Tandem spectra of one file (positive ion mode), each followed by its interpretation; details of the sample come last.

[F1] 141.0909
strong (>30%): 95.0857 [C7H11+ (CH2O2 lost)] 113.0154 141.0911 [C8H13O2+ precursor]
medium (5-30%): 67.0543 [C5H7+ (C3H6O2 lost)] 81.0700 [C6H9+ (C2H4O2 lost)] 85.0650 [C5H9O+ (C3H4O lost)] 95.0493 [C6H7O+ (C2H6O lost)] 123.0806 [C8H11O+ (H2O lost)]
weak (<5%): 71.0493 [C4H7O+ (C4H6O lost)] 85.0285 [C4H5O2+ (C4H8 lost)] 97.0649 [C6H9O+ (C2H4O lost)] 99.0442 [C5H7O2+ (C3H6 lost)] 99.0806 [C6H11O+ (C2H2O lost)] 103.0543
ID: Likely formula C8H12O2 ([M+H]+, ion C8H13O2+). Confidence 0.82. tR 12.7 min.

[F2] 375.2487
strong (>30%): 154.1228 [C9H16NO+] 170.1178 [C9H16NO2+] 171.1494 [C9H19N2O+]
medium (5-30%): 95.0494 [C6H7O+] 184.1340 [C10H18NO2+] 201.1599 [C10H21N2O2+] 241.1227 269.1174 283.1325 287.1272 311.1278 329.1389 357.1317 357.1708
ID: Ion formula probably C18H35N2O6+. This ion alone may not settle the call. Confidence 0.90. tR 12.9 min.

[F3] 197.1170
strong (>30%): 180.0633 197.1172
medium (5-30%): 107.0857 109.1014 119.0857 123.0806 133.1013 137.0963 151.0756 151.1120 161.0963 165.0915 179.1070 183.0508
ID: Likely formula C11H16O3 ([M+H]+, ion C11H17O3+). tR 13.1 min.

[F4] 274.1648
strong (>30%): 111.0806 [C7H11O+] 113.0599 [C6H9O2+] 162.0664 193.1226 [C12H17O2+ (CH7NO3 lost)] 211.1331 [C12H19O3+ (CH5NO2 lost)] 221.1174 [C13H17O3+ (2 H2O + NH3 lost)] 239.1279 [C13H19O4+ (H2O + NH3 lost)]
medium (5-30%): 101.0599 [C5H9O2+] 109.0650 [C7H9O+] 111.0442 [C6H7O2+] 169.1229 [C10H17O2+] 175.1122 [C12H15O+ (CH9NO4 lost)] 203.1071 [C13H15O2+ (H9NO3 lost)] 256.0957
ID: Likely formula C13H20O5 ([M+NH4]+, ion C13H24NO5+). Confidence 0.95. tR 12.6 min.
Candidates for C13H20O5 [M+NH4]+, with the chance of each: CC1CC(C)(C2OC(=O)C(C)C(O)C2C)OC1=O (0.37) | CC(=O)C1(C)CC2(O)CC(C)(C(C)=O)OC2(C)O1 (0.08) | none of these (0.55)

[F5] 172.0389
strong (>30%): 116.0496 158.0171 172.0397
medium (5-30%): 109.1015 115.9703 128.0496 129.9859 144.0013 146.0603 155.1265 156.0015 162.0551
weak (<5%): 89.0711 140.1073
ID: Ion formula probably C10H6NO2+. The call may need more than this one scan. tR 13.2 min.

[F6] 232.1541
strong (>30%): 133.1013 [C10H13+ (CH9NO4 lost)] 151.1119 [C10H15O+ (CH7NO3 lost)] 168.1385 [C10H18NO+ (CH2O2 + H2O lost)] 170.1542 [C10H20NO+ (CH2O3 lost)] 172.1332 [C9H18NO2+ (C2H4O2 lost)] 174.1280 179.1067 [C11H15O2+ (2 H2O + NH3 lost)] 214.0857
medium (5-30%): 153.1274 [C10H17O+ (CH5NO3 lost)] 161.0959 [C11H13O+ (H9NO3 lost)] 186.0914 196.1331 [C11H18NO2+ (2 H2O lost)] 204.0884 204.1019
ID: Ion formula probably C11H22NO4+. Confidence 0.63. tR 12.8 min.

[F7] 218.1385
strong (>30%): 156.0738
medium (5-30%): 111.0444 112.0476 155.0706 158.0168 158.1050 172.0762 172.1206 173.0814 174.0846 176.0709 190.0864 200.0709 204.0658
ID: Ion formula probably C10H20NO4+. This ion alone may not settle the call. tR 13.0 min.

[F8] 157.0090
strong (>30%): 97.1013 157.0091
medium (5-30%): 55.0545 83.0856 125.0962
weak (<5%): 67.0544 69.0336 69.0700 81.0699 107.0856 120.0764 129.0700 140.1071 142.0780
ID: No formula scored well. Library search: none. tR 12.9 min.

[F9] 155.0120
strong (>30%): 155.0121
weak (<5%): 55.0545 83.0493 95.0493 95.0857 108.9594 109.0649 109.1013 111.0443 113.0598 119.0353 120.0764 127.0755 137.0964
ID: Ion formula probably C5H4ClN4+. tR 13.2 min.

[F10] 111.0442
strong (>30%): 111.0442 [C6H7O2+ precursor]
medium (5-30%): 55.0545 [C4H7+ (C2O2 lost)]
weak (<5%): 53.0389 [C4H5+ (C2H2O2 lost)] 55.0181 [C3H3O+ (C3H4O lost)] 65.0388 [C5H5+ (CH2O2 lost)] 67.0544 [C5H7+ (CO2 lost)] 69.0336 [C4H5O+ (C2H2O lost)] 83.0492 [C5H7O+ (CO lost)] 83.0605 83.0856 91.0543 93.0701 95.0493
ID: Likely formula C6H6O2 ([M+H]+, ion C6H7O2+). Confidence 0.79. tR 12.6 min.
Candidates for C6H6O2 [M+H]+, with the chance of each: Resorcinol, Oc1cccc(O)c1 (0.06) | Hydroquinone, Oc1ccc(O)cc1 (0.06) | none of these (0.88)

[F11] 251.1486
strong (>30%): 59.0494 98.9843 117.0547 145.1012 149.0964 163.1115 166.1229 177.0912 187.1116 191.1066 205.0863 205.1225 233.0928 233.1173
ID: Ion formula probably C11H23O6+. The call may need more than this one scan. tR 13.0 min.

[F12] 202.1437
strong (>30%): 125.0963 [C8H13O+ (C2H7NO2 lost)] 156.0390 170.1177 [C9H16NO2+ (CH4O lost)]
medium (5-30%): 83.0856 [C6H11+] 97.1013 [C7H13+] 107.0857 [C8H11+ (C2H9NO3 lost)] 135.0806 [C9H11O+ (CH9NO2 lost)] 142.1228 [C8H16NO+ (C2H4O2 lost)] 152.1072 [C9H14NO+ (CH6O2 lost)] 153.0912 [C9H13O2+ (CH7NO lost)]
weak (<5%): 124.1122 143.0076 167.0075 185.0182
ID: Ion formula probably C10H20NO3+. Confidence 0.75. tR 12.8 min.

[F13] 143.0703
strong (>30%): 83.0493 [C5H7O+ (C2H4O2 lost)] 111.0443 [C6H7O2+ (CH4O lost)] 128.0622 143.0703 [C7H11O3+ precursor]
medium (5-30%): 55.0545 [C4H7+ (C3H4O3 lost)] 71.0493 [C4H7O+ (C3H4O2 lost)] 83.0856 95.0492 [C6H7O+ (CH4O2 lost)] 97.0649 [C6H9O+ (CH2O2 lost)] 115.0126 115.0504 115.0546 125.0600 [C7H9O2+ (H2O lost)] 129.0548 [C6H9O3+ (CH2 lost)]
ID: Ion formula C7H11O3+; adduct and structure open. Confidence 0.97. tR 12.6 min.

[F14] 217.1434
strong (>30%): 125.0962 [C8H13O+ (C3H8O3 lost)] 155.0704 [C8H11O3+ (C3H10O lost)]
medium (5-30%): 83.0492 [C5H7O+] 83.0856 [C6H11+] 85.0649 [C5H9O+] 97.1013 [C7H13+] 107.0856 [C8H11+] 111.0442 [C6H7O2+] 129.0547 [C6H9O3+ (C5H12O lost)] 135.0805 [C9H11O+ (C2H10O3 lost)] 153.0912 [C9H13O2+ (C2H8O2 lost)] 173.0810 [C8H13O4+ (C3H8 lost)] 199.0966 203.1279 [C10H19O4+ (CH2 lost)]
ID: A weak lead: MG 8:1, C11H20O4, [M+H]+. Confidence 0.55. tR 12.9 min.

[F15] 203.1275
strong (>30%): 97.1013 [C7H13+] 125.0962 [C8H13O+ (C2H6O3 lost)]
medium (5-30%): 55.0545 [C4H7+] 83.0856 [C6H11+] 107.0856 [C8H11+ (C2H8O4 lost)] 126.0995 135.0805 [C9H11O+ (CH8O3 lost)] 153.0911 [C9H13O2+ (CH6O2 lost)] 157.0423 157.1012 161.0961 171.1210 175.1118 203.1278 [C10H19O4+ precursor]
ID: [M+H]+ of C10H18O4; a weak lead is COC(=O)CCCCCCCC(=O)O or something close to it. Confidence 0.51. tR 12.9 min.
Candidates for C10H18O4 [M+H]+, with the chance of each: COC(=O)CCCCCCCC(=O)O (0.49) | Sebacic acid, O=C(O)CCCCCCCCC(=O)O (0.09) | none of these (0.42)

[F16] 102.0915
strong (>30%): 74.0237 74.0965 [C4H12N+ (CO lost)] 102.0915 [C5H12NO+ precursor]
medium (5-30%): 56.0497 [C3H6N+ (C2H6O lost)] 58.0654 [C3H8N+ (C2H4O lost)] 72.0808 [C4H10N+ (CH2O lost)] 74.0601 [C3H8NO+ (C2H4 lost)] 84.0445
weak (<5%): 57.0701 [C4H9+ (CH3NO lost)] 84.0809 85.0285
ID: Ion formula C5H12NO+; adduct and structure open. Confidence 1.00. tR 13.0 min.

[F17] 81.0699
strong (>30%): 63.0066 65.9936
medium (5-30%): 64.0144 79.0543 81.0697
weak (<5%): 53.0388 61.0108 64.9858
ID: Ion formula C6H9+; adduct and structure open. May be an in-source fragment. tR 12.9 min.

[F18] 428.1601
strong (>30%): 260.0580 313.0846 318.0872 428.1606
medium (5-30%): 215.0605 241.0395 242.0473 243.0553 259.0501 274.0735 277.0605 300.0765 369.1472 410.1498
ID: Losses from the precursor: H2O to 410.1498. No formula scored well. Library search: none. tR 12.9 min.

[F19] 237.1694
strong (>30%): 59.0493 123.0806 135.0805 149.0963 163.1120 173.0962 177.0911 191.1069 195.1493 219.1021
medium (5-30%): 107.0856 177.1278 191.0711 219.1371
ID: Ion formula C11H25O5+; adduct and structure open. This scan alone may not settle the call. tR 12.8 min.

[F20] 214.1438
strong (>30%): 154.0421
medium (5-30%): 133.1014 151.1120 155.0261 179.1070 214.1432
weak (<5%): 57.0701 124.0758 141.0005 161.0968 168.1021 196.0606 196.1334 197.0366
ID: Ion formula C11H20NO3+; adduct and structure open. tR 12.7 min.

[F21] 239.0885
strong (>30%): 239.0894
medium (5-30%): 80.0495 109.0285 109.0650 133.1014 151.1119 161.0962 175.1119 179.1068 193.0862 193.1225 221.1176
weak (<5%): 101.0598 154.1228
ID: Ion formula probably C10H16NaO5+. This ion alone may not settle the call. tR 12.8 min.

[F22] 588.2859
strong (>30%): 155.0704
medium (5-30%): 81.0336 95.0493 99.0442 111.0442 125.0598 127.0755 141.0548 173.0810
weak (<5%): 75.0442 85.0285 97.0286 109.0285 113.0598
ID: Formula candidates: C24H46NO15+ (100% of fragment height); C28H48NO8P2+ (100% of fragment height). If right, neutral C24H42O15, [M+NH4]+. If C24H46NO15+: fragments: 173.0810 C8H13O4+, 155.0704 C8H11O3+, 141.0548 C7H9O3+, 127.0755 C7H11O2+, 125.0598 C7H9O2+, 111.0442 C6H7O2+, 99.0442 C5H7O2+, 95.0493 C6H7O+, 81.0336 C5H5O+. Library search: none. tR 12.9 min.

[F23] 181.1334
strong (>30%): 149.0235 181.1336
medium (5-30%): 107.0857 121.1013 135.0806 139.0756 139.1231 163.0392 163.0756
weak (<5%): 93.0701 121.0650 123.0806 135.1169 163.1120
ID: Ion formula probably C10H17N2O+. tR 12.5 min.

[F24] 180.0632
strong (>30%): 180.0634 [C7H9F3NO+ precursor]
medium (5-30%): 67.0544 [C5H7+] 126.0163 [C3H3F3NO+ (C4H6 lost)]
weak (<5%): 55.0545 [C4H7+] 80.0496 [C5H6N+] 85.0649 [C5H9O+ (C2F3N lost)] 101.0598 110.0602 [C6H8NO+ (CHF3 lost)] 117.0574 148.0758 150.0915 152.0321 [C5H5F3NO+ (C2H4 lost)] 162.0536 [C7H7F3N+ (H2O lost)] 163.0451
ID: Ion formula probably C7H9F3NO+. Confidence 0.54. tR 12.6 min.
Candidates for C7H8F3NO [M+H]+, with the chance of each: O=C(N1C=CCCC1)C(F)(F)F (in silico) (0.13) | none of these (0.87)

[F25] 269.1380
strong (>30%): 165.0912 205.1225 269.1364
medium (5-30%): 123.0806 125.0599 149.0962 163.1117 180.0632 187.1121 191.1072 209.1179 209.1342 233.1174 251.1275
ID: Losses from the precursor: H2O to 251.1275, C2H4O2 to 209.1179, CH2O2 + H2O to 205.1225, C6H10O4 to 123.0806. Formula candidates: C14H21O5+ (78% of fragment height). If C14H21O5+: fragment formulas: 251.1275 C14H19O4+, 233.1174 C14H17O3+, 209.1179 C12H17O3+, 205.1225 C13H17O2+, 191.1072 C12H15O2+, 187.1121 C13H15O+, 165.0912 C10H13O2+, 163.1117 C11H15O+, 149.0962 C10H13O+, 125.0599 C7H9O2+, 123.0806 C8H11O+. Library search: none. tR 12.8 min.

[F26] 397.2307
strong (>30%): 228.1082 246.1187
medium (5-30%): 210.1100 [C9H17NNaO3+] 242.1241 244.0857 260.1342 262.0963 379.2090 380.1911
weak (<5%): 89.0598 [C4H9O2+] 123.0806 [C8H11O+] 189.0911 [C12H13O2+] 210.0993 287.1271
ID: Ion formula probably C18H34N2NaO6+. This ion alone may not settle the call. Confidence 0.65. tR 12.9 min.

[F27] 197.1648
strong (>30%): 180.0634 180.1385 [C11H18NO+ (NH3 lost)] 197.1651 [C11H21N2O+ precursor]
medium (5-30%): 84.0810 [C5H10N+] 98.0602 [C5H8NO+ (C6H13N lost)] 109.0650 [C7H9O+ (C4H12N2 lost)] 109.1014 [C8H13+ (C3H8N2O lost)] 134.0966 [C9H12N+ (C2H9NO lost)] 135.0806 137.0963 [C9H13O+ (C2H8N2 lost)] 152.1436 [C10H18N+ (CH3NO lost)] 154.1228 [C9H16NO+ (C2H5N lost)] 179.1070
weak (<5%): 135.1170 [C10H15+ (CH6N2O lost)]
ID: Ion formula probably C11H21N2O+. Confidence 0.65. tR 13.3 min.

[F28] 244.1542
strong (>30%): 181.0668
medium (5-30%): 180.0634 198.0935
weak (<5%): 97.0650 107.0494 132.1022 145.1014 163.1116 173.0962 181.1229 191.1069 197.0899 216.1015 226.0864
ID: Ion formula C12H22NO4+; adduct and structure open. This scan alone may not settle the call. Much of the strong signal is not assigned to this ion. tR 13.1 min.

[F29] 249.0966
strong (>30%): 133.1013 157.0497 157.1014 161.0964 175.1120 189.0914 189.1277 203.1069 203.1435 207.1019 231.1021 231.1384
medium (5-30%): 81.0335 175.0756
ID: Ion formula probably C10H17O7+. This ion alone may not settle the call. Much of the strong signal is not assigned to this ion. tR 13.2 min.

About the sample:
MS platform: Q Exactive HF
This injection: extract: solid-phase extraction (HLB disk), acetonitrile/water 10:90; setting: river, Luxembourg monitoring; material: river surface water; method: LC-HRMS Q Exactive HF, positive mode
Title: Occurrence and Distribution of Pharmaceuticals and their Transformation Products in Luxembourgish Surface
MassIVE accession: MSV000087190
